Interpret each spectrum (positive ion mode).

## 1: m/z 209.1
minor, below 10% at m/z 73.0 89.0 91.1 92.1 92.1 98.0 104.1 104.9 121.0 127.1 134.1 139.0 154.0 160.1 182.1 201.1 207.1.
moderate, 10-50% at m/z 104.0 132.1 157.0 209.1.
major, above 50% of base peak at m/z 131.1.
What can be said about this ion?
Likely Bendazol, c1ccc(Cc2nc3ccccc3[nH]2)cc1 (C14H12N2, [M+H]+). Observed at 176 s.
Possible structures for C14H12N2 [M+H]+ (probability): Bendazol, c1ccc(Cc2nc3ccccc3[nH]2)cc1 71%; something else 29%

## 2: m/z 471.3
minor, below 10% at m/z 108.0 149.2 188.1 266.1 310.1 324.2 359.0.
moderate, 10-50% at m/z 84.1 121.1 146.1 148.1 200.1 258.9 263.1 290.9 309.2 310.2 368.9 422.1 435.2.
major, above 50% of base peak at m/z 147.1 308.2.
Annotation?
Tentatively O=C(CCCN1CCN(c2ccccn2)CC1)c1ccc(N2CCN(c3ccccn3)CC2)cc1 (C28H34N6O, [M+H]+). Observed at 180 s.
Possible structures for C28H34N6O [M+H]+ (probability): O=C(CCCN1CCN(c2ccccn2)CC1)c1ccc(N2CCN(c3ccccn3)CC2)cc1 66%; something else 34%

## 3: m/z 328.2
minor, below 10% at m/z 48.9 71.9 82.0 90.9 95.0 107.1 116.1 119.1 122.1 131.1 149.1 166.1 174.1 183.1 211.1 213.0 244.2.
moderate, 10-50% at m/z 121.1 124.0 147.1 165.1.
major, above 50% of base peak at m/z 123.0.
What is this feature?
Tentatively Azaperone, O=C(CCCN1CCN(c2ccccn2)CC1)c1ccc(F)cc1 (C19H22FN3O, [M+H]+). This scan alone may not settle the call. Observed at 182 s.
Possible structures for C19H22FN3O [M+H]+ (probability): Azaperone, O=C(CCCN1CCN(c2ccccn2)CC1)c1ccc(F)cc1 53%; O=C(CCCN1CCN(c2ccccn2)CC1)c1ccccc1F 7%; something else 40%

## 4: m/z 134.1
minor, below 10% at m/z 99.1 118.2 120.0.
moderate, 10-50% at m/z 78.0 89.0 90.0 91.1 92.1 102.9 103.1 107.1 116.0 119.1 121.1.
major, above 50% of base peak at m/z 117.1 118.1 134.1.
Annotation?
Best ion formula, uncertain: C9H12N+. This scan alone may not settle the call. Observed at 185 s.

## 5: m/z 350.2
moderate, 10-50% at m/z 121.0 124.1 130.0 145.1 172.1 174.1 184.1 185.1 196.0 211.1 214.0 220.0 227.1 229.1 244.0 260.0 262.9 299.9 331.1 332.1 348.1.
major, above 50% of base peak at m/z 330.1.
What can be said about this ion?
Ion formula C19H22FN3NaO+; adduct and structure open. Another ion of the same compound would help confirm this. Observed at 189 s.

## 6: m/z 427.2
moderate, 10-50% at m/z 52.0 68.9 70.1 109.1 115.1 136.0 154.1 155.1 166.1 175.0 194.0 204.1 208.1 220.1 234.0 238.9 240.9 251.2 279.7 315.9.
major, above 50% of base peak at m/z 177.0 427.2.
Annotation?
[M+H]+ of C23H30N4O2S: Perospirone, O=C1C2CCCCC2C(=O)N1CCCCN1CCN(c2nsc3ccccc23)CC1. Observed at 192 s.

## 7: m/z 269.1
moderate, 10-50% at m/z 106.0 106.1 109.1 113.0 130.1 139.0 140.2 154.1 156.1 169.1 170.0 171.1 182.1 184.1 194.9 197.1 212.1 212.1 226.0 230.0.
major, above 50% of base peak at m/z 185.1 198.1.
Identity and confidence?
Ion formula C13H14N2NaO3+; adduct and structure open. Another ion of the same compound would help confirm this. Observed at 200 s.

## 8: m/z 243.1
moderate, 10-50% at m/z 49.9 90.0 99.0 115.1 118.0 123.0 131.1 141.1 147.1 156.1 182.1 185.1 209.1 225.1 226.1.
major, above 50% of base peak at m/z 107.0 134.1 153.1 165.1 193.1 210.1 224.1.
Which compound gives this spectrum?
Ion formula C15H15O3+; adduct and structure open. This scan alone may not settle the call. Observed at 230 s.

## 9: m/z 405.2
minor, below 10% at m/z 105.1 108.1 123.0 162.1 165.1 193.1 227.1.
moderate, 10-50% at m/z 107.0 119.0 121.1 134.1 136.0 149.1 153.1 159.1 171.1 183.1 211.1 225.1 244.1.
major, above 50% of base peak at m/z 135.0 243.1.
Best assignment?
Tentatively Desoxyrhaponticin, COc1ccc(C=Cc2cc(O)cc(OC3OC(CO)C(O)C(O)C3O)c2)cc1 or a related isomer (C21H24O8, [M+H]+). Class: Stilbenes. Observed at 232 s.
Possible structures for C21H24O8 [M+H]+ (probability): Desoxyrhaponticin, COc1ccc(C=Cc2cc(O)cc(OC3OC(CO)C(O)C(O)C3O)c2)cc1 22%; COc1ccc(C=Cc2cc(O)cc(OC3C(O)C(O)OC(CO)C3O)c2)cc1 8%; Pinostilbenoside, COc1cc(O)cc(C=Cc2ccc(OC3OC(CO)C(O)C(O)C3O)cc2)c1 6%; 5-O-methyl-(E)-resveratrol 3-O-glucopyranoside, COc1cc(C=Cc2ccc(O)cc2)cc(OC2OC(CO)C(O)C(O)C2O)c1 5%; something else 59%

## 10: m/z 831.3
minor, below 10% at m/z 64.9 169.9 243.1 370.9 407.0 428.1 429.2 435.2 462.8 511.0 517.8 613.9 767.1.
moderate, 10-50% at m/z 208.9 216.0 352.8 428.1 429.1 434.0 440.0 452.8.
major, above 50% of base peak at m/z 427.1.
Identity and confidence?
Tentatively Desoxyrhaponticin, COc1ccc(C=Cc2cc(O)cc(OC3OC(CO)C(O)C(O)C3O)c2)cc1 or a related isomer (C21H24O8, [2M+Na]+). Another ion of the same compound would help confirm this. Observed at 232 s.

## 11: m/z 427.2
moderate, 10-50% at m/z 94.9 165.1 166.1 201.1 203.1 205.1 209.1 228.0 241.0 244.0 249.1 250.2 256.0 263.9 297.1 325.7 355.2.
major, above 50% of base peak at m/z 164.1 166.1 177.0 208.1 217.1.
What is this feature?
Tentatively Perospirone, O=C1C2CCCCC2C(=O)N1CCCCN1CCN(c2nsc3ccccc23)CC1 (C23H30N4O2S, [M+H]+). Observed at 253 s.
Possible structures for C23H30N4O2S [M+H]+ (probability): Perospirone, O=C1C2CCCCC2C(=O)N1CCCCN1CCN(c2nsc3ccccc23)CC1 58%; something else 42%

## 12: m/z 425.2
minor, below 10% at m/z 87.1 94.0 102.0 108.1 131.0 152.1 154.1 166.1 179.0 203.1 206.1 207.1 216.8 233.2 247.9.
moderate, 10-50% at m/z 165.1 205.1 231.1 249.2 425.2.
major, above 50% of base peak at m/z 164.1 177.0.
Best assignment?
Best ion formula, uncertain: C23H29N4O2S+. Class: Diazinanes. Observed at 255 s.
Possible structures for C23H28N4O2S [M+H]+ (probability): O=C1C2=C(CCCC2)C(=O)N1CCCCN1CCN(c2nsc3ccccc23)CC1 15%; O=C1C2CC=CCC2C(=O)N1CCCCN1CCN(c2nsc3ccccc23)CC1 8%; something else 77%

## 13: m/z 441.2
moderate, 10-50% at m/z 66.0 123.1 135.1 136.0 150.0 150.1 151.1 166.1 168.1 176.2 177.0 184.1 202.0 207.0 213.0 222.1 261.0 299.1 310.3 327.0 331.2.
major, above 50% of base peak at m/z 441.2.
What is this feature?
Tentatively Tiospirone, O=C1CC2(CCCC2)CC(=O)N1CCCCN1CCN(c2nsc3ccccc23)CC1 (C24H32N4O2S, [M+H]+). Observed at 255 s.
Possible structures for C24H32N4O2S [M+H]+ (probability): Tiospirone, O=C1CC2(CCCC2)CC(=O)N1CCCCN1CCN(c2nsc3ccccc23)CC1 58%; something else 42%

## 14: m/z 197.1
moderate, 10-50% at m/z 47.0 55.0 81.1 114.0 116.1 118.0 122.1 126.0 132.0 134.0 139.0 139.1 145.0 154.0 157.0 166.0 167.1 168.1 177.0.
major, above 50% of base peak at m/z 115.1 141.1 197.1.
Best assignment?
Best ion formula, uncertain: C13H9O2+. Observed at 302 s.

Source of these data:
Instrument: maXis
This injection: dose: 10 µM; extract: methanol; run type: standard
Project: NIH Pharmacologically Active Library
Repository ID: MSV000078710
